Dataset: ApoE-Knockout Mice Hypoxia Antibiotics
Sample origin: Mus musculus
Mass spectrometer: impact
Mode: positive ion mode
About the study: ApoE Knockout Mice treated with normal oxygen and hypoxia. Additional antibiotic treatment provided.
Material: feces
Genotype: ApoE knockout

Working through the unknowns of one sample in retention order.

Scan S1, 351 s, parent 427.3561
95.089[12]
135.082[10] [C9H11O+]
149.095[21]
163.114[26]
164.117[12]
165.092[100] [C10H13O2+]
166.094[18]
173.094[10]
177.093[24]
177.129[8]
188.120[8]
191.107[31] [C12H15O2+]
201.133[10]
203.108[15]
205.123[27] [C13H17O2+]
217.123[9] [C14H17O2+]
229.158[8] [C16H21O+]
233.156[13]
-> Ion formula probably C29H47O2+. Class: Prenol lipids.
Possible structures for C29H46O2 [M+H]+ (probability): CC(C)=CCCC(C)=CCCC(C)CCCC1(C)CCc2c(C)c(O)c(C)c(C)c2O1 (11%); CC(=CCCC1(C)CCc2c(C)c(O)c(C)c(C)c2O1)CCC=C(C)CCCC(C)C (in silico) (3%); other (86%)

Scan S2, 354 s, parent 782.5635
86.097[4]
146.982[38]
164.993[5]
184.074[100] [C5H15NO4P+]
185.077[3]
575.502[3]
576.505[3]
577.519[6] [C37H69O4+]
597.485[12] [C32H70O7P+]
598.490[3]
599.501[11] [C39H67O4+]
600.502[5]
721.479[8]
722.483[4]
723.493[12] [C41H72O8P+ loss of C3H9N]
724.495[4]
780.549[10]
782.565[11] [C44H81NO8P+ precursor]
-> Ion formula probably C44H81NO8P+. Class: Glycerophospholipids.

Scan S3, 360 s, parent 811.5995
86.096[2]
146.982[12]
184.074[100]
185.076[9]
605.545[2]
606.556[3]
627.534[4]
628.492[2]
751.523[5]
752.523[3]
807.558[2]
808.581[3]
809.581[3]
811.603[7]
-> Likely the lipid PC 38:4 (C46H84NO8P, [M+H]+). The selected precursor is its M+1 isotope peak.

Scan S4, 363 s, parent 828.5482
86.095[13]
109.101[11] [C8H13+]
125.000[11]
146.983[100]
164.992[18] [C2H7NaO5P+]
184.074[56]
185.075[13]
513.233[10]
623.500[16]
627.459[11]
645.483[75]
646.487[70]
647.496[34]
649.516[23]
769.479[60] [C43H71NaO8P+ loss of C3H9N]
770.484[24]
771.490[33] [C43H73NaO8P+ loss of C3H7N]
828.550[46] [C46H80NNaO8P+ precursor]
-> The ion is C46H80NNaO8P+. Class: Glycerophospholipids.

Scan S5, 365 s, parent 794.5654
86.100[7]
123.116[5]
146.982[41]
164.993[8]
184.074[100] [C5H15NO4P+]
185.078[10]
186.077[8]
589.510[6]
591.539[6]
611.432[4]
611.497[11]
612.510[5] [C36H71NO4P+]
613.503[6]
731.509[5]
735.485[4]
792.547[5]
792.590[4]
794.560[7]
-> Likely formula C45H80NO8P ([M+H]+, ion C45H81NO8P+). A better scan would help confirm this.

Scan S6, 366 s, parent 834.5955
146.982[17]
184.074[100] [C5H15NO4P+]
185.075[17]
206.056[3]
305.951[3]
648.492[4]
649.378[3]
649.517[6]
651.523[4]
651.690[4]
652.546[3]
653.467[3]
722.501[4]
773.505[6]
777.553[4]
831.583[4]
832.572[8]
834.602[10] [C48H85NO8P+ precursor]
-> Tentatively the lipid PC 40:6 (C48H84NO8P, [M+H]+).

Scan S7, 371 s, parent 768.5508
109.102[4]
125.001[4]
146.982[100]
164.993[7]
184.074[93] [C5H15NO4P+]
185.076[6]
563.503[23] [C36H67O4+]
564.505[10]
585.483[30]
586.487[15]
587.488[6]
707.495[5]
708.501[4]
709.477[26] [C40H70O8P+ loss of C3H9N]
710.480[14]
711.483[7]
766.562[4]
768.549[33] [C43H79NO8P+ precursor]
-> Ion formula probably C43H79NO8P+.

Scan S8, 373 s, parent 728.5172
109.102[4]
125.001[7] [C2H6O4P+]
146.982[60] [C2H5NaO4P+]
164.991[6]
184.073[100]
441.243[4]
523.470[20]
524.482[6]
543.415[4]
545.451[15]
546.452[7]
547.395[11]
547.474[4] [C35H63O4+]
669.383[5]
669.444[7] [C35H67NaO8P+ loss of C3H9N]
670.457[4]
671.462[4]
728.519[15] [C38H76NNaO8P+ precursor]
-> Ion formula probably C38H76NNaO8P+. Class: Glycerophospholipids.

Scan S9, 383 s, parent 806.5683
146.982[21]
164.994[3]
184.074[100] [C5H15NO4P+]
185.079[7]
467.247[3]
489.240[3]
601.522[3]
602.503[3]
621.482[4]
623.498[13]
624.511[3]
625.510[3]
747.488[7]
748.495[4]
749.491[4]
751.538[3]
804.540[3]
806.567[12] [C46H81NO8P+ precursor]
-> Likely formula C46H80NO8P ([M+H]+, ion C46H81NO8P+).

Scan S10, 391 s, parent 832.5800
146.980[16]
164.993[4] [C2H7NaO5P+]
184.073[100]
185.076[5]
236.236[4]
237.247[5]
264.261[5]
282.277[5]
492.485[4]
629.541[4]
649.511[11]
650.524[4] [C37H74NNaO4P+]
651.502[3]
652.531[4]
668.654[5]
773.504[11]
830.548[4]
832.582[6] [C46H84NNaO8P+ precursor]
-> Ion formula probably C46H84NNaO8P+. Class: Glycerophospholipids.

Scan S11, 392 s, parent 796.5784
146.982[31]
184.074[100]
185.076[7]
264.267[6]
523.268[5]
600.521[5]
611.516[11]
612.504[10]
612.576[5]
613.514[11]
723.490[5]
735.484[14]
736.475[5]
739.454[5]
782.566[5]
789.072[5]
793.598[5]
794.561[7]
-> Ion formula probably C45H81NO8P+. The selected precursor is its M+2 isotope peak.

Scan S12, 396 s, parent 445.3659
81.076[5]
137.091[10]
163.113[11]
164.083[43] [C10H12O2+•]
165.091[100] [C10H13O2+]
166.098[21] [C10H14O2+•]
177.091[6] [C11H13O2+]
189.097[5]
189.117[7]
191.108[6] [C12H15O2+]
192.103[7]
201.132[6]
203.103[8]
205.122[23] [C13H17O2+]
219.141[6]
231.135[7]
428.365[32] [C29H48O2+•]
429.367[18]
-> Likely formula C29H48O3 ([M+H]+, ion C29H49O3+). Class: Prenol lipids.
Possible structures for C29H48O3 [M+H]+ (probability): Cc1c(C)c2c(c(C)c1O)CC(=O)C(C)(CCCC(C)CCCC(C)CCCC(C)C)O2 (17%); Cc1c(C)c2c(c(C)c1O)CCC(C)(CCCC(C)CCCC(C)CCCC1(C)CO1)O2 (in silico) (6%); other (77%)

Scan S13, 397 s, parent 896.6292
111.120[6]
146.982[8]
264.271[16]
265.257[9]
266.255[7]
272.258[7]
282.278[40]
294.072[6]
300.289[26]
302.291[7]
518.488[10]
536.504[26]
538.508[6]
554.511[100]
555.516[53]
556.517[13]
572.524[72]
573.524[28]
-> Precursor loses C12H20O10 to 572.524. Formula: undetermined. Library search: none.

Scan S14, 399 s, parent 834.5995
86.097[6] [C5H12N+]
146.983[22]
177.091[11] [C11H13O2+]
184.074[100] [C5H15NO4P+]
185.081[11] [C9H13O4+]
224.235[5]
264.269[5] [C18H34N+]
627.543[8]
649.516[12] [C36H74O7P+]
650.519[11]
651.515[6]
652.548[6] [C46H70NO+]
773.501[4]
774.501[8]
777.436[4]
832.544[5]
832.590[7]
834.599[11] [C48H85NO8P+ precursor]
-> Likely formula C48H84NO8P ([M+H]+, ion C48H85NO8P+).

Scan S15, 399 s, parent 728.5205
86.101[5]
104.104[4]
117.092[7] [C6H13O2+]
124.999[7]
146.982[25] [C2H5NaO4P+]
164.993[7] [C2H7NaO5P+]
184.074[100]
185.074[5]
211.206[7] [C14H27O+]
280.265[4]
339.291[4] [C21H39O3+]
392.305[5]
523.474[13] [C33H63O4+]
524.477[6]
545.448[18]
546.463[6]
669.449[11] [C35H67NaO8P+ loss of C3H9N]
670.445[7] [C34H66NNaO8P+ loss of C4H10]
-> Ion formula probably C38H76NNaO8P+. Class: Glycerophospholipids.

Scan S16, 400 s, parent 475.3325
171.107[4]
176.104[6]
187.100[4]
188.108[5] [C12H14NO+]
202.120[4]
215.077[4]
215.132[9]
216.138[6] [C14H18NO+]
228.142[4]
230.156[5]
242.150[8]
243.163[9]
247.120[4]
258.185[100] [C17H24NO+]
259.190[18]
260.182[5]
275.156[10] [C19H19N2+]
391.194[4]
-> Ion formula probably C31H43N2O2+. A better scan would help confirm this.

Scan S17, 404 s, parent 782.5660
86.096[4] [C5H12N+]
146.982[100] [C2H5NaO4P+]
164.992[8] [C2H7NaO5P+]
184.074[54]
265.253[3]
467.253[5] [C23H41NaO6P+]
577.519[25]
578.520[10]
597.484[5]
599.499[44]
600.504[18]
601.507[4]
721.474[3]
723.491[35] [C39H73NaO8P+ loss of C3H9N]
724.494[15]
725.497[3]
780.550[4]
782.564[48] [C42H82NNaO8P+ precursor]
-> Likely the lipid PC 34:1 (C42H82NO8P, [M+Na]+).

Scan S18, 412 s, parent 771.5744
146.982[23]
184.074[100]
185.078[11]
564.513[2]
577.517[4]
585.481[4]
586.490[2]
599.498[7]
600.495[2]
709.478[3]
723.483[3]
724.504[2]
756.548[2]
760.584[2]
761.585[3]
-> Ion formula probably C43H81NO8P+.

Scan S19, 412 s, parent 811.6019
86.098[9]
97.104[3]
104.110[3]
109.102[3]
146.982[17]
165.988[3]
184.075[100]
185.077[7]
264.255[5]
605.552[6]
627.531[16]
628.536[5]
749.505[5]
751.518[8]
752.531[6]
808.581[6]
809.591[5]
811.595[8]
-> The ion is C46H85NO8P+. The selected precursor is its M+1 isotope peak.

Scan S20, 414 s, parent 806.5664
86.098[8]
98.984[7] [H4O4P+]
125.000[6] [C2H6O4P+]
146.982[45]
164.991[6]
184.073[100] [C5H15NO4P+]
185.075[9]
599.498[6]
605.543[6]
621.489[7]
623.503[13]
624.504[13]
627.536[6] [C41H71O4+]
745.473[8]
746.479[7]
747.496[10] [C43H72O8P+ loss of C3H9N]
803.559[6]
806.565[12] [C46H81NO8P+ precursor]
-> Likely the lipid PC 38:6 (C46H80NO8P, [M+H]+).

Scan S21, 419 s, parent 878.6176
184.174[10]
252.271[18]
254.249[10] [C16H32NO+]
264.268[100] [C18H34N+]
265.264[21]
268.009[10] [C10H6NO8+]
282.279[20] [C18H36NO+]
283.279[12]
283.996[11]
305.978[17]
506.492[13] [C33H64NO2+]
507.507[8]
518.488[26]
519.492[24]
520.505[10]
536.504[33] [C34H66NO3+]
537.507[11]
860.632[9]
-> Tentatively the lipid Hex2Cer 34:1;O3 (C46H87NO14, [M+H]+). A better scan would help confirm this.

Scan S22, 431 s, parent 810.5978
86.096[11] [C5H12N+]
117.090[9] [C6H13O2+]
146.982[35]
176.158[9]
184.074[100] [C5H15NO4P+]
251.178[9] [C12H28O3P+]
297.219[9] [C14H34O4P+]
572.373[9] [C30H55NO7P+]
572.516[9] [C34H71NO3P+]
583.893[10]
624.485[12]
625.507[14]
742.589[17]
751.535[12]
753.503[9]
796.535[11]
808.582[9]
810.587[21]
-> Likely the lipid PC 38:4 (C46H84NO8P, [M+H]+).

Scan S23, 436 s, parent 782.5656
86.096[12] [C5H12N+]
121.099[5]
146.982[100] [C2H5NaO4P+]
164.994[7]
184.074[55]
239.237[4] [C16H31O+]
247.244[4] [C18H31+]
467.246[9]
575.515[5]
577.520[19]
578.524[13]
599.499[48]
600.503[25]
721.485[7]
723.494[34] [C39H73NaO8P+ loss of C3H9N]
724.499[19]
780.561[5]
782.564[42]
-> Likely the lipid PC 34:1 (C42H82NO8P, [M+Na]+).

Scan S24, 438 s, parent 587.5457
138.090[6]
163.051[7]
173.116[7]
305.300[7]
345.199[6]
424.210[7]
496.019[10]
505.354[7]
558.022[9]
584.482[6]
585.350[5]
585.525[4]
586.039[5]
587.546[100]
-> Ion formula probably C36H72N2NaO2+. This ion alone may not settle the call.

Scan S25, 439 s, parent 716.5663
93.070[8] [C7H9+]
95.086[9] [C7H11+]
184.072[20] [C9H12O4+•]
252.268[60] [C17H34N+]
264.270[100] [C18H34N+]
265.273[54]
273.262[9]
282.280[14] [C18H36NO+]
433.230[12]
445.277[9]
518.493[18] [C34H64NO2+]
519.489[8]
520.331[9]
520.491[9]
536.505[21] [C34H66NO3+]
612.919[9]
676.700[9]
698.562[10]
-> Likely the lipid HexCer 34:1;O3 (C40H77NO9, [M+H]+).
